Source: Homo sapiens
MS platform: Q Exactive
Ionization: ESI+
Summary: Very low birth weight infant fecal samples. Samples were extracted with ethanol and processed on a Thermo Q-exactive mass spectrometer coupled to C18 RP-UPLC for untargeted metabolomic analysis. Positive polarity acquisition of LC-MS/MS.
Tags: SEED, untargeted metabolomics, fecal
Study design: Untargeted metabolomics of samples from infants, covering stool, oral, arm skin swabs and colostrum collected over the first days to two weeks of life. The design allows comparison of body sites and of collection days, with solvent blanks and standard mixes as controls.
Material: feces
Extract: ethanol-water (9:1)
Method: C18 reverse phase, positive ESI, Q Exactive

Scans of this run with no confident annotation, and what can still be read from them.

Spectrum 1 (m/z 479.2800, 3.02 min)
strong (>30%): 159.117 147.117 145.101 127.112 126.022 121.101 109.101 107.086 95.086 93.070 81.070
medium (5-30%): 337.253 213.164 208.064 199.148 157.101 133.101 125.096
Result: Fragments with one fitting formula: 159.117 C12H15+, 157.101 C12H13+, 147.117 C11H15+, 145.101 C11H13+, 133.101 C10H13+, 109.101 C8H13+, 107.086 C8H11+, 95.086 C7H11+, 93.070 C7H9+, 81.070 C6H9+.

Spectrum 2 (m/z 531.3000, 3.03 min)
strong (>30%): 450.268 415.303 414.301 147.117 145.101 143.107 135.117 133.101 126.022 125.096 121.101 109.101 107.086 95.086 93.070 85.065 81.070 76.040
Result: Fragments with one fitting formula: 147.117 C11H15+, 145.101 C11H13+, 135.117 C10H15+, 133.101 C10H13+, 109.101 C8H13+, 107.086 C8H11+, 95.086 C7H11+, 93.070 C7H9+, 81.070 C6H9+, 76.040 C2H6NO2+.

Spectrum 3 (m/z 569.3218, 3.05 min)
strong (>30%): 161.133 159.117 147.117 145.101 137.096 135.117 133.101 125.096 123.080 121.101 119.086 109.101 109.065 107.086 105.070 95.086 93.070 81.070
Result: Fragments with one fitting formula: 161.133 C12H17+, 159.117 C12H15+, 147.117 C11H15+, 145.101 C11H13+, 135.117 C10H15+, 133.101 C10H13+, 119.086 C9H11+, 109.101 C8H13+, 107.086 C8H11+, 105.070 C8H9+, 95.086 C7H11+, 93.070 C7H9+, 81.070 C6H9+. Tentative formulas, best first: C32H45N2O7+, score 0.14.

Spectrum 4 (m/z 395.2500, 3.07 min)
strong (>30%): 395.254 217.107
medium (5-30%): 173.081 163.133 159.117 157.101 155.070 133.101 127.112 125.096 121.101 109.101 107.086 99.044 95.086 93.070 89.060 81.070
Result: Fragments with one fitting formula: 163.133 C8H19O3+, 159.117 C12H15+, 157.101 C12H13+, 133.101 C10H13+, 109.101 C8H13+, 107.086 C8H11+, 95.086 C7H11+, 93.070 C7H9+, 89.060 C4H9O2+, 81.070 C6H9+. Often a marker: 89.060 (polyethylene glycol unit); isomers are possible.

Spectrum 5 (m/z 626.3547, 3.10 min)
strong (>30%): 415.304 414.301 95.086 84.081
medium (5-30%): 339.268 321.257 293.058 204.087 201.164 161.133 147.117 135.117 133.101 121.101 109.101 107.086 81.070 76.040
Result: Likely formula C32H51NO11 ([M+H]+, ion C32H52NO11+).
Assigned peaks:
  414.301 C26H40NO3+
  339.268 C24H35O+
  321.257 C24H33+
  204.087 C8H14NO5+
  201.164 C15H21+
  161.133 C12H17+
  147.117 C11H15+
  135.117 C10H15+
  133.101 C10H13+
  109.101 C8H13+
  107.086 C8H11+
  95.086 C7H11+
  84.081 C5H10N+
  81.070 C6H9+
  76.040 C2H6NO2+
Ranked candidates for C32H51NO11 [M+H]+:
  Glycochenodeoxycholic acid 3-glucuronide, CC(CCC(=O)NCC(=O)O)C1CCC2C3C(O)CC4CC(OC5OC(C(=O)O)C(O)C(O)C5O)CCC4(C)C3CCC12C, p=0.15
  CC(CCC(=O)NCC(=O)O)C1CCC2C3CCC4CC(OC5OC(C(=O)O)C(O)C(O)C5O)CCC4(C)C3CC(O)C12C (in silico), p=0.09
  something else, p=0.76

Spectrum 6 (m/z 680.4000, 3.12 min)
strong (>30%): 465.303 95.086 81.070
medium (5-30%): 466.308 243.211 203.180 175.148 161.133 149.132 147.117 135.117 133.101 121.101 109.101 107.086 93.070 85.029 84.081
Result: Best ion formula, uncertain: C36H58NO11+.
Assigned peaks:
  465.303 C23H45O9+
  243.211 C18H27+
  203.180 C15H23+
  175.148 C13H19+
  161.133 C12H17+
  149.132 C11H17+
  147.117 C11H15+
  135.117 C10H15+
  133.101 C10H13+
  109.101 C8H13+
  107.086 C8H11+
  95.086 C7H11+
  93.070 C7H9+
  85.029 C4H5O2+
  81.070 C6H9+

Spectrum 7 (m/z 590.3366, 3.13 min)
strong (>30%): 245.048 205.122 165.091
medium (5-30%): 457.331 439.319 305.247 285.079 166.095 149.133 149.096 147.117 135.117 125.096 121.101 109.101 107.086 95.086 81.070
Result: Fragments with one fitting formula: 149.133 C11H17+, 147.117 C11H15+, 135.117 C10H15+, 109.101 C8H13+, 107.086 C8H11+, 95.086 C7H11+, 81.070 C6H9+.

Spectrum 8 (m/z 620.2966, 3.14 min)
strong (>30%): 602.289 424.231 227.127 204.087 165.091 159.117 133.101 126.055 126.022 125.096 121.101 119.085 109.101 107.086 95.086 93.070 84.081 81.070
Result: Tentative formulas, best first: C32H47NO9P+, score 0.83; C34H42N3O8+, score 0.15. Top candidate: [M+H]+ of C32H46NO9P. Assuming C32H47NO9P+: peaks explained: 602.289 C32H45NO8P+, 227.127 C12H19O4+, 204.087 C8H14NO5+, 165.091 C10H13O2+, 159.117 C12H15+, 133.101 C10H13+, 126.055 C6H8NO2+, 125.096 C8H13O+, 119.085 C9H11+, 109.101 C8H13+, 107.086 C8H11+, 95.086 C7H11+, 93.070 C7H9+, 84.081 C5H10N+, 81.070 C6H9+.

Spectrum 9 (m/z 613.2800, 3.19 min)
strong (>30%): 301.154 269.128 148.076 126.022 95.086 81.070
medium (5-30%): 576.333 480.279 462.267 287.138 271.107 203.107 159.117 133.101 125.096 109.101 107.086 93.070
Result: Fragments with one fitting formula: 159.117 C12H15+, 133.101 C10H13+, 125.096 C8H13O+, 109.101 C8H13+, 107.086 C8H11+, 95.086 C7H11+, 93.070 C7H9+, 81.070 C6H9+.

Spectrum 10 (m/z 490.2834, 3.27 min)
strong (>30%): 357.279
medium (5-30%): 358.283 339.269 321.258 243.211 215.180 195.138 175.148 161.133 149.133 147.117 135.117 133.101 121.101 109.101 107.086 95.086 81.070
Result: The ion is C24H44NO7S+.

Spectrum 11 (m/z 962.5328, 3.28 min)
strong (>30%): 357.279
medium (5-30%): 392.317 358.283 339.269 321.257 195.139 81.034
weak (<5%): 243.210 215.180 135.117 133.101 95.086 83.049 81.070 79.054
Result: Likely CC(CCC(=O)O)C1CCC2C3CCC4CC(OS(=O)(=O)O)CCC4(C)C3CC(O)C12C or a close isomer (C24H40O7S, [2M+NH4]+). Class: Steroids and steroid derivatives. This ion alone may not settle the call.
Assigned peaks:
  392.317 C24H42NO3+
  357.279 C24H37O2+
  339.269 C24H35O+
  321.257 C24H33+
  243.210 C18H27+
  215.180 C16H23+
  195.139 C12H19O2+
  135.117 C10H15+
  133.101 C10H13+
  95.086 C7H11+
  83.049 C5H7O+
  81.070 C6H9+
  81.034 C5H5O+
  79.054 C6H7+

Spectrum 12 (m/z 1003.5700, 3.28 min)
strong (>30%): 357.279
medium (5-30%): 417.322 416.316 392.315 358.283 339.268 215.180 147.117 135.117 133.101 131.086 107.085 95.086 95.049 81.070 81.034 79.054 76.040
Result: Fragments with one fitting formula: 147.117 C11H15+, 135.117 C10H15+, 133.101 C10H13+, 131.086 C10H11+, 107.085 C8H11+, 95.086 C7H11+, 81.070 C6H9+, 81.034 C5H5O+, 79.054 C6H7+, 76.040 C2H6NO2+.

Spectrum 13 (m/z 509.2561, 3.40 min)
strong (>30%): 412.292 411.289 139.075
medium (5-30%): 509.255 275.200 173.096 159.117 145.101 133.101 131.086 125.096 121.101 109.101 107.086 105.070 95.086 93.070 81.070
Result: Fragments with one fitting formula: 159.117 C12H15+, 145.101 C11H13+, 133.101 C10H13+, 131.086 C10H11+, 109.101 C8H13+, 107.086 C8H11+, 105.070 C8H9+, 95.086 C7H11+, 93.070 C7H9+, 81.070 C6H9+.

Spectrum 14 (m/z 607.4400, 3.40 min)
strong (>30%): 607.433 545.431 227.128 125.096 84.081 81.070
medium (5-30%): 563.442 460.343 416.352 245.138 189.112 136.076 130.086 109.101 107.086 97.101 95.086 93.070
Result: Fragments with one fitting formula: 109.101 C8H13+, 107.086 C8H11+, 97.101 C7H13+, 95.086 C7H11+, 93.070 C7H9+, 84.081 C5H10N+, 81.070 C6H9+. Often a marker: 84.081 (lysine or pipecolate immonium); isomers are possible.

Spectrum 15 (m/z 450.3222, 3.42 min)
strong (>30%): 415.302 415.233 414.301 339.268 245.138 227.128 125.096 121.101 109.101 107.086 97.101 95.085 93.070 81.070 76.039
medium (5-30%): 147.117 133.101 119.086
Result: Likely glycodeoxycholic acid, CC(CCC(=O)NCC(=O)O)C1CCC2C3CCC4CC(O)CCC4(C)C3CC(O)C12C or a close isomer (C26H43NO5, [M+H]+).
Assigned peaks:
  414.301 C26H40NO3+
  339.268 C24H35O+
  245.138 C12H21O5+
  227.128 C12H19O4+
  147.117 C11H15+
  133.101 C10H13+
  125.096 C8H13O+
  119.086 C9H11+
  109.101 C8H13+
  107.086 C8H11+
  97.101 C7H13+
  95.085 C7H11+
  93.070 C7H9+
  81.070 C6H9+
  76.039 C2H6NO2+
Ranked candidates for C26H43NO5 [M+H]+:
  glycodeoxycholic acid, CC(CCC(=O)NCC(=O)O)C1CCC2C3CCC4CC(O)CCC4(C)C3CC(O)C12C, p=0.12
  something else, p=0.88

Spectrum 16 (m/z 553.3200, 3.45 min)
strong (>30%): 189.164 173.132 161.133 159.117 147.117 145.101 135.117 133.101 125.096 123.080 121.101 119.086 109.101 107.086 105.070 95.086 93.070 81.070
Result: Fragments with one fitting formula: 173.132 C13H17+, 161.133 C12H17+, 159.117 C12H15+, 147.117 C11H15+, 145.101 C11H13+, 135.117 C10H15+, 133.101 C10H13+, 119.086 C9H11+, 109.101 C8H13+, 107.086 C8H11+, 105.070 C8H9+, 95.086 C7H11+, 93.070 C7H9+, 81.070 C6H9+. Tentative formulas, best first: C26H49O12+, score 0.34; C30H49O7S+, score 0.09.

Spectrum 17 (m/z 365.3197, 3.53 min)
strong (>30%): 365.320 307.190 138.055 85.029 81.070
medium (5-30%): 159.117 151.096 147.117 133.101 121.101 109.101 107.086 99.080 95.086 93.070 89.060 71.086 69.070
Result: The ion is C27H41+. This ion alone may not settle the call.
Assigned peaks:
  365.320 C27H41+ precursor
  159.117 C12H15+
  147.117 C11H15+
  133.101 C10H13+
  109.101 C8H13+
  107.086 C8H11+
  95.086 C7H11+
  93.070 C7H9+
  81.070 C6H9+
  71.086 C5H11+
  69.070 C5H9+

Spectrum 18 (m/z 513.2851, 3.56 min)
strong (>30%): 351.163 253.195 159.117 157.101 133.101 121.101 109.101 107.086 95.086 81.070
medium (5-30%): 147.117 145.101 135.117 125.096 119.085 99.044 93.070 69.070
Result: Best ion formula, uncertain: C30H41O7+.
Assigned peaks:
  253.195 C19H25+
  159.117 C12H15+
  157.101 C12H13+
  147.117 C11H15+
  145.101 C11H13+
  135.117 C10H15+
  133.101 C10H13+
  125.096 C8H13O+
  119.085 C9H11+
  109.101 C8H13+
  107.086 C8H11+
  99.044 C5H7O2+
  95.086 C7H11+
  93.070 C7H9+
  81.070 C6H9+
  69.070 C5H9+

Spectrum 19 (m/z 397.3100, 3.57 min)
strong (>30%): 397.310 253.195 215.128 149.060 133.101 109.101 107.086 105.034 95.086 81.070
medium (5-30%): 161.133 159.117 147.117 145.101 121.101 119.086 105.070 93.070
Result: Best ion formula, uncertain: C27H41O2+.
Assigned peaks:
  397.310 C27H41O2+ precursor
  253.195 C19H25+
  161.133 C12H17+
  159.117 C12H15+
  149.060 C9H9O2+
  147.117 C11H15+
  145.101 C11H13+
  133.101 C10H13+
  119.086 C9H11+
  109.101 C8H13+
  107.086 C8H11+
  105.070 C8H9+
  105.034 C7H5O+
  95.086 C7H11+
  93.070 C7H9+
  81.070 C6H9+

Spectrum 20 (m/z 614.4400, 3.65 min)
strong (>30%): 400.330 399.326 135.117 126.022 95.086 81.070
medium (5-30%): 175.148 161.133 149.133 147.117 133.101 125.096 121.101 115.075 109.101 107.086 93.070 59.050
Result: Fragments with one fitting formula: 161.133 C12H17+, 149.133 C11H17+, 147.117 C11H15+, 135.117 C10H15+, 133.101 C10H13+, 109.101 C8H13+, 107.086 C8H11+, 95.086 C7H11+, 93.070 C7H9+, 81.070 C6H9+, 59.050 C3H7O+. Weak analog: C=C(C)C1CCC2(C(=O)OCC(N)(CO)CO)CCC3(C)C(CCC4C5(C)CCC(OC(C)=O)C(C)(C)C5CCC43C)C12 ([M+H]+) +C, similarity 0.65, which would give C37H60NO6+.

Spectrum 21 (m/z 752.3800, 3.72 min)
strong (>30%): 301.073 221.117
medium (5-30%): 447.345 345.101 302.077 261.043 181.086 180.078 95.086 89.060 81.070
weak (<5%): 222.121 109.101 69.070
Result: Fragments with one fitting formula: 95.086 C7H11+, 89.060 C4H9O2+, 81.070 C6H9+. Tentative formulas, best first: C45H54NO9+, score 0.14.

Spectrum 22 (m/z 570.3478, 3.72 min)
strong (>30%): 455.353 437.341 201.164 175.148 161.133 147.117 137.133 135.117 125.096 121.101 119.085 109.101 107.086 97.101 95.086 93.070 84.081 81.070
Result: Fragments with one fitting formula: 161.133 C12H17+, 147.117 C11H15+, 137.133 C10H17+, 135.117 C10H15+, 119.085 C9H11+, 109.101 C8H13+, 107.086 C8H11+, 97.101 C7H13+, 95.086 C7H11+, 93.070 C7H9+, 84.081 C5H10N+, 81.070 C6H9+. Often a marker: 84.081 (lysine or pipecolate immonium); isomers are possible.

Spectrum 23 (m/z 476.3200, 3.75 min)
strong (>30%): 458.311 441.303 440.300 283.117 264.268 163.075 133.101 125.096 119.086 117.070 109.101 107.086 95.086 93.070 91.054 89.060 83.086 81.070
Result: Best ion formula, uncertain: C24H46NO8+. A better scan would help confirm this.
Assigned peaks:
  458.311 C24H44NO7+
  440.300 C24H42NO6+
  264.268 C18H34N+
  163.075 C10H11O2+
  133.101 C10H13+
  125.096 C8H13O+
  119.086 C9H11+
  117.070 C9H9+
  109.101 C8H13+
  107.086 C8H11+
  95.086 C7H11+
  93.070 C7H9+
  91.054 C7H7+
  89.060 C4H9O2+
  83.086 C6H11+
  81.070 C6H9+

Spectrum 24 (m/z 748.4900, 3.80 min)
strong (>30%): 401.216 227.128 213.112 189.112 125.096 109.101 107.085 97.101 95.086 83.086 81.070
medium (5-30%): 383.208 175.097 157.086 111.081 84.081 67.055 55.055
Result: Best ion formula, uncertain: C38H70NO13+.
Assigned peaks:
  401.216 C20H33O8+
  383.208 C20H31O7+
  227.128 C12H19O4+
  213.112 C11H17O4+
  189.112 C9H17O4+
  175.097 C8H15O4+
  157.086 C8H13O3+
  125.096 C8H13O+
  111.081 C7H11O+
  109.101 C8H13+
  107.085 C8H11+
  97.101 C7H13+
  95.086 C7H11+
  83.086 C6H11+
  81.070 C6H9+
  67.055 C5H7+
  55.055 C4H7+

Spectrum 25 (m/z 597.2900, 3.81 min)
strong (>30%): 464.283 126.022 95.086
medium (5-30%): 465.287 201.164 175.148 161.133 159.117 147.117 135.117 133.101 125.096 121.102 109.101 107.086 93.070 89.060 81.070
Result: Likely Taurochenodeoxycholic acid 3-sulfate, CC(CCC(=O)NCCS(=O)(=O)O)C1CCC2C3C(O)CC4CC(OS(=O)(=O)O)CCC4(C)C3CCC12C or a close isomer (C26H45NO9S2, [M+NH4]+). A better scan would help confirm this.
Assigned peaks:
  464.283 C22H42NO9+
  201.164 C15H21+
  175.148 C13H19+
  161.133 C12H17+
  159.117 C12H15+
  147.117 C11H15+
  135.117 C10H15+
  133.101 C10H13+
  126.022 C2H8NO3S+
  125.096 C8H13O+
  109.101 C8H13+
  107.086 C8H11+
  95.086 C7H11+
  93.070 C7H9+
  89.060 C4H9O2+
  81.070 C6H9+
Ranked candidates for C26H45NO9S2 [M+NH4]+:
  Taurochenodeoxycholic acid 3-sulfate, CC(CCC(=O)NCCS(=O)(=O)O)C1CCC2C3C(O)CC4CC(OS(=O)(=O)O)CCC4(C)C3CCC12C, p=0.28
  Taurochenodeoxycholic acid 7-sulfate, CC(CCC(=O)NCCS(=O)(=O)O)C1CCC2C3C(OS(=O)(=O)O)CC4CC(O)CCC4(C)C3CCC12C, p=0.09
  taurodeoxycholic acid 3-sulfate, CC(CCC(=O)NCCS(=O)(=O)O)C1CCC2C3CCC4CC(OS(=O)(=O)O)CCC4(C)C3CC(O)C12C, p=0.06
  something else, p=0.57
